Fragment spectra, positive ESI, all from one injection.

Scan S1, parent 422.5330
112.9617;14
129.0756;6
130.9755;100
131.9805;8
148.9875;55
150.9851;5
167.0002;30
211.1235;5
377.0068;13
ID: Likely inorganic or metal-containing ion. Eluted at 273 s.

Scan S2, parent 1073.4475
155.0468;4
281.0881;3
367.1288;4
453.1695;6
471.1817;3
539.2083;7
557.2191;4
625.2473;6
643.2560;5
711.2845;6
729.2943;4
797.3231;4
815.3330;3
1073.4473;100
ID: C48H74NaO25+; most likely C48H74O25 as [M+Na]+. No structure assigned. Eluted at 299 s.
Peak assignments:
1073.4473 precursor
797.3231 C38H53O18+
643.2560 C28H44NaO15+
471.1817 C29H27O6+
453.1695 C29H25O5+
155.0468 C9H8NaO+
Chance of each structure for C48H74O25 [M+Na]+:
CC(O)CC(=O)OC(C)CC(=O)OC(C)CC(=O)OC(C)CC(=O)OC(C)CC(=O)OC(C)CC(=O)OC(C)CC(=O)OC(C)CC(=O)OC(C)CC(=O)OC(C)CC(=O)OC(C)CC(=O)OC(C)CC(=O)O (in silico) 0.15
not listed 0.85

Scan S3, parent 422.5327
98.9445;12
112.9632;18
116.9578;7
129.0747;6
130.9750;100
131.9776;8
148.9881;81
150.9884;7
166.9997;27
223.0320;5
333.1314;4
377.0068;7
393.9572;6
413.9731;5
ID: Likely inorganic or metal-containing ion. Eluted at 258 s.

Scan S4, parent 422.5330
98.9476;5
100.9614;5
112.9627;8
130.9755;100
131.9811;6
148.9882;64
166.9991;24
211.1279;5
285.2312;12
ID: Likely inorganic or metal-containing ion. Eluted at 267 s.

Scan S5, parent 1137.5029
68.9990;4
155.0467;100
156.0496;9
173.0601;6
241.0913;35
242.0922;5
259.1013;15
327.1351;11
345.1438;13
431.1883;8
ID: Ion formula probably C52H81O27+. Another ion of the same compound would help confirm this. Some main peaks are unassigned, so the spectrum may be mixed. Eluted at 308 s.

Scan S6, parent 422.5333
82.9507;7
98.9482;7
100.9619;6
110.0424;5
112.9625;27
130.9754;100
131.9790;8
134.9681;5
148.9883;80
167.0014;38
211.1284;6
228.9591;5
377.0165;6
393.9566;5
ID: Likely inorganic or metal-containing ion. Eluted at 291 s.

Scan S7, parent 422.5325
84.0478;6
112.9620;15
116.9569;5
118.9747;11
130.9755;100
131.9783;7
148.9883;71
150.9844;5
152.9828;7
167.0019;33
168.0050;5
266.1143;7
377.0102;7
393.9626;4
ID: Likely inorganic or metal-containing ion. Eluted at 279 s.

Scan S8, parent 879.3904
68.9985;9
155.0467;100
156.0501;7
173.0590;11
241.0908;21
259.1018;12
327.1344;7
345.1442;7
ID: Ion formula probably C40H63O21+. Another ion of the same compound would help confirm this. Some main peaks are unassigned, so the spectrum may be mixed. Eluted at 285 s.

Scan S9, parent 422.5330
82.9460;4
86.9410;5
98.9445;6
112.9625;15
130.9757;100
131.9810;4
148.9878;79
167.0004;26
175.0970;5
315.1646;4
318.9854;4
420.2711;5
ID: Likely inorganic or metal-containing ion. Eluted at 287 s.

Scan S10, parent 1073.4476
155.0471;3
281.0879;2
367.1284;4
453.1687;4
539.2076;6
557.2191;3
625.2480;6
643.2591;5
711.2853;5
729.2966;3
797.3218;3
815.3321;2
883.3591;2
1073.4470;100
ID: C48H74NaO25+; most likely C48H74O25 as [M+Na]+. No structure assigned. Eluted at 298 s.
Peak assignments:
1073.4470 precursor
729.2966 C34H49O17+
155.0471 C9H8NaO+
Chance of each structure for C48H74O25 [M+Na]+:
CC(O)CC(=O)OC(C)CC(=O)OC(C)CC(=O)OC(C)CC(=O)OC(C)CC(=O)OC(C)CC(=O)OC(C)CC(=O)OC(C)CC(=O)OC(C)CC(=O)OC(C)CC(=O)OC(C)CC(=O)OC(C)CC(=O)O (in silico) 0.15
not listed 0.85

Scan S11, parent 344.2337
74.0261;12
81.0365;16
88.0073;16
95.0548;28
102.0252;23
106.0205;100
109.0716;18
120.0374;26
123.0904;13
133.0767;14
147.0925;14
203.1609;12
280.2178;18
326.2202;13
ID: Losses from the precursor: CH2O2 + H2O to 280.2178. Eluted at 246 s.

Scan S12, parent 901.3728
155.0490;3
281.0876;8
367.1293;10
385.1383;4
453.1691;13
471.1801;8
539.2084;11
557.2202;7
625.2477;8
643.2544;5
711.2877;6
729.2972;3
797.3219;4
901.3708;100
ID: [M+Na]+ of C40H62O21, probably CC(O)CC(=O)OC(C)CC(=O)OC(C)CC(=O)OC(C)CC(=O)OC(C)CC(=O)OC(C)CC(=O)OC(C)CC(=O)OC(C)CC(=O)OC(C)CC(=O)OC(C)CC(=O)O. Eluted at 285 s.
Peak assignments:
901.3708 precursor
729.2972 C34H49O17+
557.2202 C24H38NaO13+
539.2084 C24H36NaO12+
471.1801 C29H27O6+
453.1691 C29H25O5+
281.0876 C10H17O9+
155.0490 C11H7O+
Chance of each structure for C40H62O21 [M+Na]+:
CC(O)CC(=O)OC(C)CC(=O)OC(C)CC(=O)OC(C)CC(=O)OC(C)CC(=O)OC(C)CC(=O)OC(C)CC(=O)OC(C)CC(=O)OC(C)CC(=O)OC(C)CC(=O)O 0.74
not listed 0.26

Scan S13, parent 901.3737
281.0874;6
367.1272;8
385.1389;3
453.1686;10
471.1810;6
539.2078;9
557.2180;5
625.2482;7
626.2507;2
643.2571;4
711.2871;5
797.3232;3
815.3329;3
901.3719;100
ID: [M+Na]+ of C40H62O21, probably CC(O)CC(=O)OC(C)CC(=O)OC(C)CC(=O)OC(C)CC(=O)OC(C)CC(=O)OC(C)CC(=O)OC(C)CC(=O)OC(C)CC(=O)OC(C)CC(=O)OC(C)CC(=O)O. Eluted at 282 s.
Peak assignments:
901.3719 precursor
797.3232 C38H53O18+
643.2571 C28H44NaO15+
471.1810 C29H27O6+
281.0874 C10H17O9+
Chance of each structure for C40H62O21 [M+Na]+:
CC(O)CC(=O)OC(C)CC(=O)OC(C)CC(=O)OC(C)CC(=O)OC(C)CC(=O)OC(C)CC(=O)OC(C)CC(=O)OC(C)CC(=O)OC(C)CC(=O)OC(C)CC(=O)O 0.75
not listed 0.25

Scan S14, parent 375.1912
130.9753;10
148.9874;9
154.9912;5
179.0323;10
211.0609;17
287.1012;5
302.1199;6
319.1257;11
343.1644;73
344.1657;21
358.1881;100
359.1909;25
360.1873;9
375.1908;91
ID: Ion formula probably C20H27N2O5+. Another ion of the same compound would help confirm this. Eluted at 278 s.
Peak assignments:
375.1908 precursor
358.1881 C20H26N2O4+•
343.1644 C19H23N2O4+ (loss of CH4O)
211.0609 C10H11O5+

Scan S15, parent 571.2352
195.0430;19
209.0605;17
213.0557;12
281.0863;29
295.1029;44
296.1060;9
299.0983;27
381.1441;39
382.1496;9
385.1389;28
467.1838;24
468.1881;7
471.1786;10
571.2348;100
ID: Formula candidates: C30H34F3N4O2S+ (score 0.16, explains 100%). Eluted at 264 s.

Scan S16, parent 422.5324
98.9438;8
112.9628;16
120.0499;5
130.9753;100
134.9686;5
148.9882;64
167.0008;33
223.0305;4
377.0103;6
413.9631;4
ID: Likely inorganic or metal-containing ion. Eluted at 271 s.

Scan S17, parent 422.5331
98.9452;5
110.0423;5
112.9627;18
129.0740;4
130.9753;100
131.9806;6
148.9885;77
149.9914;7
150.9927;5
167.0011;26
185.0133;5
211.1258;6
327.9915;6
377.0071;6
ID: Likely inorganic or metal-containing ion. Eluted at 259 s.

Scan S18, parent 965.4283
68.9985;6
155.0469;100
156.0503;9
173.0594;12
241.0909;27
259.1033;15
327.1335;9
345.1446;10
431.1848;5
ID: Ion formula probably C44H69O23+. Another ion of the same compound would help confirm this. Some main peaks are unassigned, so the spectrum may be mixed. Eluted at 290 s.

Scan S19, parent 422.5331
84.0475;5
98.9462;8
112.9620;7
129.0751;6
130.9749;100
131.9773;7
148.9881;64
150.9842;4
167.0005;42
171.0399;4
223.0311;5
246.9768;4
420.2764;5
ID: Likely inorganic or metal-containing ion. Eluted at 282 s.

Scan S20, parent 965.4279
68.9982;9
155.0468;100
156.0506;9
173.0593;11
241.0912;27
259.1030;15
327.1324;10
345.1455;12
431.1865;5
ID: Ion formula probably C44H69O23+. Another ion of the same compound would help confirm this. Some main peaks are unassigned, so the spectrum may be mixed. Eluted at 293 s.

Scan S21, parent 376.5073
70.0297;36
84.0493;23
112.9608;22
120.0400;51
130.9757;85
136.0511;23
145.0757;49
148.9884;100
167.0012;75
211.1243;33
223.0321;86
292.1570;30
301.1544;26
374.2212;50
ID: Likely inorganic or metal-containing ion. A better scan would help confirm this. Eluted at 260 s.

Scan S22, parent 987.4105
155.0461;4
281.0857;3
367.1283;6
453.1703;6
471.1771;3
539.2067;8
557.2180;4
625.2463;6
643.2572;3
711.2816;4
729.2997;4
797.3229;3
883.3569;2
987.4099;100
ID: Ion formula probably C44H68NaO23+. A better scan would help confirm this. Eluted at 290 s.
Peak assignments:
987.4099 precursor
711.2816 C32H48NaO16+
643.2572 C28H44NaO15+
625.2463 C28H42NaO14+
453.1703 C29H25O5+
155.0461 C9H8NaO+
Chance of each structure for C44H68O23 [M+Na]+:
CC(O)CC(=O)OC(C)CC(=O)OC(C)CC(=O)OC(C)CC(=O)OC(C)CC(=O)OC(C)CC(=O)OC(C)CC(=O)OC(C)CC(=O)OC(C)CC(=O)OC(C)CC(=O)OC(C)CC(=O)O (in silico) 0.10
not listed 0.90

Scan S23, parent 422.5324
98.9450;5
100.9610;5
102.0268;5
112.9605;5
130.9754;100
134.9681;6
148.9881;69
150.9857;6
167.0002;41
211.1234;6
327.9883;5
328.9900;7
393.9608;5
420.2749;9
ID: Likely inorganic or metal-containing ion. Eluted at 289 s.

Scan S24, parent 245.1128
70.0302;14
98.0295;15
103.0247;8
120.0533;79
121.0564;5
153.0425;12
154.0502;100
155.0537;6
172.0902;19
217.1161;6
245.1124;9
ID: Losses from the precursor: C3H9NO2 to 154.0502. Low-mass fragments fit 154.0502 C7H8NO3+. Eluted at 175 s.

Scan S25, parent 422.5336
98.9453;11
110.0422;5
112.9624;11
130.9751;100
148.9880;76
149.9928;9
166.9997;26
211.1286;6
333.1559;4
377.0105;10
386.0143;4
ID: Likely inorganic or metal-containing ion. Eluted at 261 s.

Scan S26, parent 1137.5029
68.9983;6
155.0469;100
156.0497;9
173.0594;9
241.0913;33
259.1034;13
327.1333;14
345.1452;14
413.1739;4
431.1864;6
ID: Ion formula probably C52H81O27+. Another ion of the same compound would help confirm this. Some main peaks are unassigned, so the spectrum may be mixed. Eluted at 307 s.

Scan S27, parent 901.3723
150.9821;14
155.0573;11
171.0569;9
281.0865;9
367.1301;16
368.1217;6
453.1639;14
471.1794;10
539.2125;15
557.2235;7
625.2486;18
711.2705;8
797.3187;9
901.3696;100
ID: Tentatively CC(O)CC(=O)OC(C)CC(=O)OC(C)CC(=O)OC(C)CC(=O)OC(C)CC(=O)OC(C)CC(=O)OC(C)CC(=O)OC(C)CC(=O)OC(C)CC(=O)OC(C)CC(=O)O (C40H62O21, [M+Na]+). A better scan would help confirm this. Eluted at 287 s.
Peak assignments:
901.3696 precursor
797.3187 C36H54NaO18+
557.2235 C26H37O13+
539.2125 C26H35O12+
453.1639 C36H21+
281.0865 C10H17O9+
Chance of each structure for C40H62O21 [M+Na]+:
CC(O)CC(=O)OC(C)CC(=O)OC(C)CC(=O)OC(C)CC(=O)OC(C)CC(=O)OC(C)CC(=O)OC(C)CC(=O)OC(C)CC(=O)OC(C)CC(=O)OC(C)CC(=O)O 0.69
not listed 0.31

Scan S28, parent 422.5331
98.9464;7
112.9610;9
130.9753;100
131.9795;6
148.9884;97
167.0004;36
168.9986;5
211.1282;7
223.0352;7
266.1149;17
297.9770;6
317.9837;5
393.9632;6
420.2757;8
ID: Likely inorganic or metal-containing ion. Eluted at 281 s.

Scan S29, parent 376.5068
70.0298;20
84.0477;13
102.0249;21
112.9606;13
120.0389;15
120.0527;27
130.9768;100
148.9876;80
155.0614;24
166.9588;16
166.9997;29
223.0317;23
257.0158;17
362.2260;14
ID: Likely inorganic or metal-containing ion. A better scan would help confirm this. Eluted at 256 s.

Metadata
Organism: Bacillus sp.
Mass spectrometer: impact HD
Run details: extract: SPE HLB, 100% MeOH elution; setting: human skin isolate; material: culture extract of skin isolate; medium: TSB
Study: Human Skin Microbiome Isolates
Repository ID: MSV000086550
